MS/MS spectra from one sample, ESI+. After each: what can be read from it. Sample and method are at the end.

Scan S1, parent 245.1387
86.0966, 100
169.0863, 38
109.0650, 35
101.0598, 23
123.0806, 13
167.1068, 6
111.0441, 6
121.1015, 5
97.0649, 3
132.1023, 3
By mass alone: 121.1015 C9H13+, 111.0441 C6H7O2+, 109.0650 C7H9O+, 101.0598 C5H9O2+, 86.0966 C5H12N+. Possible markers: 86.0966 (leucine or isoleucine immonium). tR 134 s.

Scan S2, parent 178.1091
137.0827, 100 [C6H9N4+ (loss of C2H3N)]
123.0806, 38
139.0981, 38 [C6H11N4+ (loss of C2HN)]
138.1024, 35 [C7H12N3+ (loss of CN2)]
99.0555, 29
95.0605, 28 [C5H7N2+ (loss of C3H5N3)]
122.0715, 27 [C6H8N3+ (loss of C2H4N2)]
97.0763, 25 [C5H9N2+ (loss of C3H3N3)]
112.0876, 23 [C5H10N3+ (loss of C3H2N2)]
163.0977, 21
138.0862, 19
123.0919, 18
136.0873, 17 [C7H10N3+ (loss of CH2N2)]
70.0656, 16 [C4H8N+]
110.0714, 15 [C5H8N3+ (loss of C3H4N2)]
137.1078, 14
162.1027, 13
111.0920, 12 [C6H11N2+ (loss of C2HN3)]
98.0715, 12 [C4H8N3+ (loss of C4H4N2)]
138.0673, 11
134.0715, 11 [C7H8N3+ (loss of CH4N2)]
96.0557, 10 [C4H6N3+ (loss of C4H6N2)]
164.1183, 10
124.0871, 9 [C6H10N3+ (loss of C2H2N2)]
139.0616, 9
121.1011, 8
81.0451, 8 [C4H5N2+ (loss of C4H7N3)]
56.0136, 8
109.0764, 8 [C6H9N2+ (loss of C2H3N3)]
59.0610, 7 [C2H7N2+]
121.0763, 7 [C7H9N2+ (loss of CH3N3)]
97.0400, 7
56.0500, 7 [C3H6N+]
58.0657, 7 [C3H8N+]
153.1134, 6
99.0919, 6
Tentative composition C8H12N5+. Confidence 0.88. tR 562 s.

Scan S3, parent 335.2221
60.0450, 100
97.0650, 52 [C6H9O+]
101.0599, 47 [C5H9O2+]
123.0811, 43
115.0757, 40 [C6H11O2+]
145.1018, 32 [C11H13+]
181.1225, 31 [C11H17O2+]
163.1116, 31 [C11H15O+]
95.0857, 30 [C7H11+]
316.2851, 29
109.0650, 28 [C7H9O+]
271.2053, 28 [C19H27O+ (loss of CH2O2 + H2O)]
147.1173, 26 [C11H15+]
253.1952, 26 [C19H25+ (loss of CH6O4)]
121.1017, 22 [C9H13+]
109.1014, 20 [C8H13+]
69.0703, 18 [C5H9+]
113.0600, 17 [C6H9O2+]
99.0439, 17 [C5H7O2+]
81.0701, 17 [C6H9+]
90.0551, 16
125.0600, 16 [C7H9O2+]
107.0857, 15 [C8H11+]
298.2761, 15
119.0855, 14 [C9H11+]
137.0965, 14 [C9H13O+]
169.0864, 13 [C9H13O3+]
135.1170, 12 [C10H15+]
243.2117, 12 [C18H27+ (loss of C2H4O4)]
111.0808, 11 [C7H11O+]
164.9207, 11
317.2132, 10
95.0494, 10 [C6H7O+]
317.2879, 10
67.0545, 10 [C5H7+]
299.2026, 10
C20H31O4+; most likely C20H30O4 as [M+H]+. No structure assigned. Confidence 0.83. tR 283 s.
Candidates for C20H30O4 [M+H]+, with the chance of each: CC1(C(=O)O)CCCC2(C)C3CCC4CC3(CCC12)CC4C(=O)O, p=0.08 | 9,13-Epidioxy-8(14)-abieten-18-oic acid, CC(C)C12C=C3CCC4C(C)(C(=O)O)CCCC4(C)C3(CC1)OO2, p=0.05 | 8alpha-8-Hydroxy-12-oxo-13-abieten-18-oic acid, CC(C)C1=CC2(O)CCC3C(C)(C(=O)O)CCCC3(C)C2CC1=O, p=0.05 | CC(C)C1=CC23CCC4C(C)(C(=O)O)CCCC4(C)C2CC1OO3, p=0.04 | Agathic acid, C=C1CCC2C(C)(C(=O)O)CCCC2(C)C1CCC(C)=CC(=O)O, p=0.04 | none of these, p=0.74

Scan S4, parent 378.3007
301.2168, 100 [C20H29O2+ (loss of C3H11NO)]
123.1172, 33 [C9H15+]
97.0651, 24 [C6H9O+]
109.1015, 23 [C8H13+]
173.1333, 19 [C13H17+]
123.0808, 14
302.2198, 12
255.2109, 11
193.1224, 11 [C12H17O2+]
99.0441, 10 [C5H7O2+]
95.0856, 8 [C7H11+]
113.0600, 8 [C6H9O2+]
217.1241, 8
111.0806, 7 [C7H11O+]
133.1015, 7 [C10H13+]
179.1070, 7 [C11H15O2+]
101.0596, 6 [C5H9O2+]
149.0243, 6 [C8H5O3+]
81.0703, 5 [C6H9+]
107.0861, 5 [C8H11+]
169.0869, 5 [C9H13O3+]
71.0497, 5 [C4H7O+]
121.1010, 5 [C9H13+]
73.0650, 5 [C4H9O+]
199.1488, 4 [C15H19+]
137.0960, 4 [C9H13O+]
125.0605, 4 [C7H9O2+]
123.9413, 4
115.0759, 4 [C6H11O2+]
111.0439, 4 [C6H7O2+]
191.1061, 4
57.0340, 4
69.0704, 4
135.1174, 4
151.1132, 4
59.0498, 3
Tentative composition C23H40NO3+. Confidence 0.87. tR 379 s.

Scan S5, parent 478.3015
97.0650, 100 [C6H9O+]
123.0806, 68
115.0758, 40 [C6H11O2+]
99.0444, 39 [C5H7O2+]
101.0598, 36 [C5H9O2+]
113.0600, 28 [C6H9O2+]
169.0866, 27 [C9H13O3+]
111.0808, 24 [C7H11O+]
95.0857, 22 [C7H11+]
109.0652, 19 [C7H9O+]
139.0759, 16 [C8H11O2+]
109.1012, 16 [C8H13+]
121.1015, 15 [C9H13+]
137.0965, 12 [C9H13O+]
107.0857, 11 [C8H11+]
125.0608, 11 [C7H9O2+]
141.0922, 10 [C8H13O2+]
81.0704, 9 [C6H9+]
111.0443, 9 [C6H7O2+]
93.0701, 9 [C7H9+]
74.0969, 9
69.0703, 8 [C5H9+]
99.0805, 8 [C6H11O+]
59.0495, 8 [C3H7O+]
165.0919, 8 [C10H13O2+]
127.0767, 8
67.0547, 8 [C5H7+]
119.0856, 7 [C9H11+]
57.0340, 7 [C3H5O+]
79.0547, 7 [C6H7+]
179.1073, 7 [C11H15O2+]
85.0291, 7 [C4H5O2+]
55.0545, 6 [C4H7+]
95.0490, 6 [C6H7O+]
C23H44NO9+; most likely C23H40O9 as [M+NH4]+. No structure assigned. Confidence 0.84. tR 216 s.

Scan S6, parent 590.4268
89.0599, 100
133.0862, 53
71.0859, 35 [C5H11+]
121.0650, 23 [C8H9O+]
85.1014, 23 [C6H13+]
247.2059, 22 [C17H27O+]
291.2321, 21 [C19H31O2+]
57.0704, 15 [C4H9+]
165.0914, 14 [C10H13O2+]
87.0442, 14 [C4H7O2+]
147.0807, 10 [C10H11O+]
134.0897, 7
292.2351, 7
177.1123, 6
90.0629, 6
248.2084, 5
149.0963, 4 [C10H13O+]
122.0684, 3
72.0892, 3
[M+NH4]+ of C31H56O9; a weak lead is CCCCCCCCCc1ccc(OCCOCCOCCOCCOCCOCCOCCOCCO)cc1 or something close to it. Class: Phenol ethers. Confidence 0.53. tR 374 s.
Candidates for C31H56O9 [M+NH4]+, with the chance of each: CCCCCCCCCc1ccc(OCCOCCOCCOCCOCCOCCOCCOCCO)cc1, p=0.42 | CCCCCCC(C)(C)c1ccc(OCCOCCOCCOCCOCCOCCOCCOCCO)cc1, p=0.07 | CCC(C)CCC(CC)c1ccc(OCCOCCOCCOCCOCCOCCOCCOCCO)cc1, p=0.03 | none of these, p=0.48

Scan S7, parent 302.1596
127.0758, 100 [C7H11O2+]
169.0862, 57 [C9H13O3+]
101.0599, 53 [C5H9O2+]
103.0392, 49 [C4H7O3+]
139.1123, 45 [C9H15O+]
109.0649, 37 [C7H9O+]
165.0914, 35 [C10H13O2+]
167.1070, 34 [C10H15O2+]
185.1177, 28 [C10H17O3+]
111.0444, 26 [C6H7O2+]
121.1015, 24 [C9H13+]
183.1018, 20 [C10H15O3+]
125.0599, 19 [C7H9O2+]
123.0807, 18
251.1280, 17
187.1118, 15 [C13H15O+]
157.1227, 15 [C9H17O2+]
97.0648, 13 [C6H9O+]
205.1228, 12 [C13H17O2+ (loss of CH7NO4)]
123.1169, 12 [C9H15+]
70.0655, 10
269.1375, 9
85.0285, 9 [C4H5O2+]
233.1174, 8
113.0604, 7 [C6H9O2+]
215.1072, 7
115.0761, 7 [C6H11O2+]
71.0398, 7
153.0546, 6 [C8H9O3+]
223.1324, 6 [C13H19O3+ (loss of CH5NO3)]
81.0702, 6 [C6H9+]
165.1033, 6
289.7782, 6
163.1123, 6 [C11H15O+]
123.0446, 6 [C7H7O2+]
139.0759, 5 [C8H11O2+]
Tentative composition C14H24NO6+. Confidence 0.79. tR 132 s.

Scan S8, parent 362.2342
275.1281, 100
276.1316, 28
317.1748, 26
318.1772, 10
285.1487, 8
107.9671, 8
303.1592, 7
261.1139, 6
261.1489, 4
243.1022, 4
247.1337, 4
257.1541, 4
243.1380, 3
Tentative formulas, best first: C21H32NO4+ 0.24. tR 312 s.

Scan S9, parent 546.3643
89.0599, 100 [C4H9O2+]
133.0862, 53 [C6H13O3+]
121.0651, 48 [C8H9O+]
71.0859, 25 [C5H11+]
165.0917, 23 [C10H13O2+]
149.0961, 21 [C10H13O+]
297.0970, 20 [C14H17O7+]
291.2333, 19 [C19H31O2+]
147.0804, 17 [C10H11O+]
57.0704, 16 [C4H9+]
85.1013, 16 [C6H13+]
247.2057, 14 [C17H27O+]
87.0441, 10 [C4H7O2+]
135.0807, 10 [C9H11O+]
163.1126, 9 [C11H15O+]
209.1176, 8 [C12H17O3+]
279.0857, 7
99.0443, 6 [C5H7O2+]
177.1119, 6 [C8H17O4+]
251.0914, 6 [C13H15O5+]
119.0486, 5 [C8H7O+]
223.0951, 5
95.0856, 5 [C7H11+]
91.0542, 4 [C7H7+]
259.8548, 4
93.0697, 4 [C7H9+]
180.9135, 4
282.3513, 4
126.0797, 3
Tentative composition C28H52NO9+. Confidence 0.73. tR 380 s.

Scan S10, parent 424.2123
424.2119, 100 [C25H30NO5+ (precursor)]
97.0650, 12 [C6H9O+]
123.0808, 7
99.0443, 7 [C5H7O2+]
113.0600, 6 [C6H9O2+]
151.1229, 6
111.0808, 5 [C7H11O+]
101.0602, 5 [C5H9O2+]
95.0858, 4 [C7H11+]
298.9339, 4
107.9666, 3
344.8822, 3
154.1463, 3
Tentative composition C25H30NO5+. Confidence 0.83. tR 227 s.

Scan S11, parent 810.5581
89.0599, 100 [C4H9O2+]
133.0863, 46 [C6H13O3+]
87.0443, 30 [C4H7O2+]
71.0859, 27 [C5H11+]
247.2060, 23 [C17H27O+]
85.1014, 18 [C6H13+]
291.2322, 18 [C19H31O2+]
57.0705, 14 [C4H9+]
121.0650, 11 [C8H9O+]
147.0807, 11 [C10H11O+]
177.1128, 6 [C8H17O4+]
131.0708, 5 [C6H11O3+]
149.0964, 5 [C10H13O+]
73.0652, 5 [C4H9O+]
163.1122, 5 [C11H15O+]
165.0916, 3
[M+NH4]+ of C41H76O14; a weak lead is CCCCCCCCCc1ccc(OCCOCCOCCOCCOCCOCCOCCOCCOCCOCCOCCOCCOCCO)cc1 or something close to it. Confidence 0.52. tR 371 s.
Candidates for C41H76O14 [M+NH4]+, with the chance of each: CCCCCCCCCc1ccc(OCCOCCOCCOCCOCCOCCOCCOCCOCCOCCOCCOCCOCCO)cc1, p=0.23 | CCCCCCC(C)(C)c1ccc(OCCOCCOCCOCCOCCOCCOCCOCCOCCOCCOCCOCCOCCO)cc1, p=0.05 | CCC(C)CCC(CC)c1ccc(OCCOCCOCCOCCOCCOCCOCCOCCOCCOCCOCCOCCOCCO)cc1, p=0.05 | CCCCCC(C)(CC)c1ccc(OCCOCCOCCOCCOCCOCCOCCOCCOCCOCCOCCOCCOCCO)cc1, p=0.03 | none of these, p=0.64

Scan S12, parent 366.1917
219.0658, 100 [C12H11O4+]
247.0603, 73
265.0710, 68 [C13H13O6+]
237.0762, 13 [C12H13O5+]
261.1134, 9 [C15H17O4+]
123.0811, 7
175.0760, 6 [C11H11O2+]
97.0650, 6 [C6H9O+]
203.0705, 6 [C12H11O3+]
343.9738, 5
289.1066, 5
144.1569, 4
180.8353, 4
71.0617, 4
C19H28NO6+; most likely C19H24O6 as [M+NH4]+. No structure assigned. Confidence 0.84. tR 288 s.

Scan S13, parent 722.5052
89.0599, 100 [C4H9O2+]
133.0863, 46 [C6H13O3+]
71.0859, 30 [C5H11+]
87.0442, 26 [C4H7O2+]
247.2059, 20 [C17H27O+]
85.1013, 19 [C6H13+]
291.2322, 16 [C19H31O2+]
121.0650, 13 [C8H9O+]
57.0704, 13 [C4H9+]
147.0809, 11 [C10H11O+]
165.0907, 6 [C10H13O2+]
248.2093, 6
90.0632, 5
134.0892, 5
149.0966, 5 [C10H13O+]
292.2366, 4
177.1123, 4
131.0705, 3
163.1116, 3
73.0651, 3
[M+NH4]+ of C37H68O12; a weak lead is CCCCCCCCCc1ccc(OCCOCCOCCOCCOCCOCCOCCOCCOCCOCCOCCO)cc1 or something close to it. Class: Phenol ethers. Confidence 0.53. tR 373 s.
Candidates for C37H68O12 [M+NH4]+, with the chance of each: CCCCCCCCCc1ccc(OCCOCCOCCOCCOCCOCCOCCOCCOCCOCCOCCO)cc1, p=0.37 | CCCCCCC(C)(C)c1ccc(OCCOCCOCCOCCOCCOCCOCCOCCOCCOCCOCCO)cc1, p=0.11 | CCC(C)CCC(CC)c1ccc(OCCOCCOCCOCCOCCOCCOCCOCCOCCOCCOCCO)cc1, p=0.06 | none of these, p=0.46

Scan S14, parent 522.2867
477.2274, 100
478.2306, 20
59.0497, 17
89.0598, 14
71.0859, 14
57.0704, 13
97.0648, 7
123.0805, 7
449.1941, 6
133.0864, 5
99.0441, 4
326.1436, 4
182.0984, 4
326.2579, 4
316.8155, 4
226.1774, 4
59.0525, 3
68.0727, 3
By mass alone: 97.0648 C6H9O+, 89.0598 C4H9O2+, 71.0859 C5H11+, 59.0497 C3H7O+, 57.0704 C4H9+. Tentative formulas, best first: C31H40NO6+ 0.17. tR 401 s.

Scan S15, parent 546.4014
89.0599, 100
133.0863, 59
121.0651, 36 [C8H9O+]
71.0859, 33 [C5H11+]
247.2062, 26 [C17H27O+]
85.1014, 23 [C6H13+]
291.2319, 20 [C19H31O2+]
165.0912, 19 [C10H13O2+]
57.0704, 18 [C4H9+]
147.0810, 12 [C10H11O+]
87.0442, 11 [C4H7O2+]
248.2094, 9
292.2352, 7
177.1125, 7
134.0896, 7
209.1179, 5 [C12H17O3+]
90.0632, 5
122.0684, 4
149.0967, 4 [C10H13O+]
166.0948, 4
[M+NH4]+ of C29H52O8; a weak lead is CCCCCCCCCc1ccc(OCCOCCOCCOCCOCCOCCOCCO)cc1 or something close to it. Confidence 0.52. tR 375 s.
Candidates for C29H52O8 [M+NH4]+, with the chance of each: CCCCCCCCCc1ccc(OCCOCCOCCOCCOCCOCCOCCO)cc1, p=0.22 | CCCCCCC(C)(C)c1ccc(OCCOCCOCCOCCOCCOCCOCCO)cc1, p=0.18 | none of these, p=0.60

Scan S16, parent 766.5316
89.0599, 100 [C4H9O2+]
133.0863, 49 [C6H13O3+]
71.0859, 31 [C5H11+]
87.0442, 28 [C4H7O2+]
85.1013, 22 [C6H13+]
247.2057, 21 [C17H27O+]
291.2321, 18 [C19H31O2+]
57.0704, 17 [C4H9+]
121.0653, 12 [C8H9O+]
147.0812, 9 [C10H11O+]
165.0914, 8 [C10H13O2+]
149.0966, 6 [C10H13O+]
131.0707, 4 [C6H11O3+]
177.1124, 4 [C8H17O4+]
163.1118, 4 [C11H15O+]
73.0654, 3
[M+NH4]+ of C39H72O13; a weak lead is CCCCCCCCCc1ccc(OCCOCCOCCOCCOCCOCCOCCOCCOCCOCCOCCOCCO)cc1 or something close to it. Class: Phenol ethers. Confidence 0.53. tR 371 s.
Candidates for C39H72O13 [M+NH4]+, with the chance of each: CCCCCCCCCc1ccc(OCCOCCOCCOCCOCCOCCOCCOCCOCCOCCOCCOCCO)cc1, p=0.34 | CCCCCCC(C)(C)c1ccc(OCCOCCOCCOCCOCCOCCOCCOCCOCCOCCOCCOCCO)cc1, p=0.10 | CCC(C)CCC(CC)c1ccc(OCCOCCOCCOCCOCCOCCOCCOCCOCCOCCOCCOCCO)cc1, p=0.06 | CCCCC(CCCC)c1ccc(OCCOCCOCCOCCOCCOCCOCCOCCOCCOCCOCCOCCO)cc1, p=0.03 | none of these, p=0.47

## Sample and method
Sample origin: Homo sapiens
Acquired on: Q Exactive
Study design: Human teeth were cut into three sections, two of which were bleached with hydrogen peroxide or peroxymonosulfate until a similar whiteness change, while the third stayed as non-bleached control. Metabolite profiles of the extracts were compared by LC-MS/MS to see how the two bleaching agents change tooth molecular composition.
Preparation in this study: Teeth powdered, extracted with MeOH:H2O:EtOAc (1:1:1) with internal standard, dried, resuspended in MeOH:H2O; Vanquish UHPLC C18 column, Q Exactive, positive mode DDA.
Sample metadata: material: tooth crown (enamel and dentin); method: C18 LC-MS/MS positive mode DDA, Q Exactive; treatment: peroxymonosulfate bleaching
Study: phase 3 300 human teeth samples
